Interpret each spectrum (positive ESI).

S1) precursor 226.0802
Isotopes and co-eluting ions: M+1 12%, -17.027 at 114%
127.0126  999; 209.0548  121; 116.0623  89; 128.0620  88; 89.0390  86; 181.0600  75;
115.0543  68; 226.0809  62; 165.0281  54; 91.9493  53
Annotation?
The ion is C12H15ClNO+. What was isolated is the M+2 isotope of that ion. RT 4.3 min. Energy setting: 53.

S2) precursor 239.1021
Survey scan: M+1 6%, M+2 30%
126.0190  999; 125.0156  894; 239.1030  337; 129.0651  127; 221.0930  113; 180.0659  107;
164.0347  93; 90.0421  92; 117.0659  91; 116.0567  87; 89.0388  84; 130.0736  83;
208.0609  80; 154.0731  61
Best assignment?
The ion is C13H17ClNO+. What was isolated is the M+1 isotope of that ion. RT 4.3 min. Energy setting: 53.

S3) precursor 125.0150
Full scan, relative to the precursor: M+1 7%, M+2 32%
125.0157  999 [C7H6Cl+ precursor]; 89.0390  432 [C7H5+]; 98.9999  250 [C5H4Cl+]; 91.9502  135; 65.0642  118; 78.9375  99;
61.0640  89
Which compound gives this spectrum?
Tentative composition C7H6Cl+. RT 4.3 min. Energy setting: 53.
Structure candidates for C7H5Cl [M+H]+, most likely first: 7-chlorohept-1-en-3,5-diyne, C=CC#CC#CCCl, p=0.12 | 7-chlorobicyclo[4.1.0]hepta-1,3,5-triene, ClC1c2ccccc21, p=0.09 | other, p=0.79

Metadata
Source: Rattus norvegicus
MS platform: Thermo Q Exactive Orbitrap
Material: serum
Health: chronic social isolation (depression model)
Time: 3 weeks treatment
Treatment: vehicle (saline)
Sample: chromatography: HILIC; SeQuant ZIC-HILIC (150 x 2.1mm,5um); group: Chronic social isolation
Title: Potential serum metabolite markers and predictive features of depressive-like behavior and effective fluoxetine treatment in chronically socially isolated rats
